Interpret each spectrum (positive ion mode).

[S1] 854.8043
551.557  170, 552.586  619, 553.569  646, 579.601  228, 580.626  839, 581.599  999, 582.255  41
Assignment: Tentative composition C53H106NO6+. What was isolated is the M+2 isotope of that ion. RT = 72.2 min

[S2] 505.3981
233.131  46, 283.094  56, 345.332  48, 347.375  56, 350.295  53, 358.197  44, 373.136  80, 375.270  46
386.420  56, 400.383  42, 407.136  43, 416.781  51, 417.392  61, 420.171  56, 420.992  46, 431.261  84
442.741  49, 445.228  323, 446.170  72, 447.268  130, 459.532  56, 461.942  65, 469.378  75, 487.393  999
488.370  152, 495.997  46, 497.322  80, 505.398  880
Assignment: Tentative composition C30H53N2O4+. RT = 79.0 min

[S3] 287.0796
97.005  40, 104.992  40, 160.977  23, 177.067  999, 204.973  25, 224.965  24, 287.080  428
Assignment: Tentative composition C9H21O6P2+. Confidence 0.67. RT = 80.9 min.
Assigned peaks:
- m/z 177.067 C7H14O3P+ (loss of C2H7O3P)
- m/z 287.080 C9H21O6P2+ precursor
Chance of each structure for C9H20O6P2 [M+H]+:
- CCC1(COP(C)(=O)OC)COP(C)(=O)OC1 0.29
- not listed 0.71

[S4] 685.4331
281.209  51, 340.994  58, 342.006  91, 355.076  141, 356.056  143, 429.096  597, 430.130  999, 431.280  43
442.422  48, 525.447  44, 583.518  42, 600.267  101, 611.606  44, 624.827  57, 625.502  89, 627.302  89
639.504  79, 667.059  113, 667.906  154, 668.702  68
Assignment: The ion is C42H63NaO4P+. Another ion of the same compound would help confirm this. RT = 80.7 min

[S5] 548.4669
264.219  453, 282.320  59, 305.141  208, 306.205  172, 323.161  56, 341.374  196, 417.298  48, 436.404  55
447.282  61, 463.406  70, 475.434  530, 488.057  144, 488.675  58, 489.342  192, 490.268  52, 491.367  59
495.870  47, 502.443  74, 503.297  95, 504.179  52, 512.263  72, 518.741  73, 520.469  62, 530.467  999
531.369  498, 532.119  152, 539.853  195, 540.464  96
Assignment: Tentative composition C34H62NO4+. A better scan would help confirm this. Some main peaks are unassigned, so the spectrum may be mixed. RT = 80.0 min

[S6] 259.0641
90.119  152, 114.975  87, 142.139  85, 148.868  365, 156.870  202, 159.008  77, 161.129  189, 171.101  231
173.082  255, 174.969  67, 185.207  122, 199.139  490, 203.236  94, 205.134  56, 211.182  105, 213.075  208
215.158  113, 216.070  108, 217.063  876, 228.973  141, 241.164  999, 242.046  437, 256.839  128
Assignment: Low-mass fragments fit 173.082 C9H9N4+, 171.101 C9H15O3+. Formula: undetermined. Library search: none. RT = 88.5 min

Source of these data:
Sample origin: Mus musculus
Acquired on: LTQ Orbitrap Velos
Method: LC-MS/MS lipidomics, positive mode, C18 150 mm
Extract: MPLEx chloroform/methanol, lipid phase
Material: brain cortex
Strain: C57BL/6J
Treatment: wild-type West Nile virus
Time: 1 days
Data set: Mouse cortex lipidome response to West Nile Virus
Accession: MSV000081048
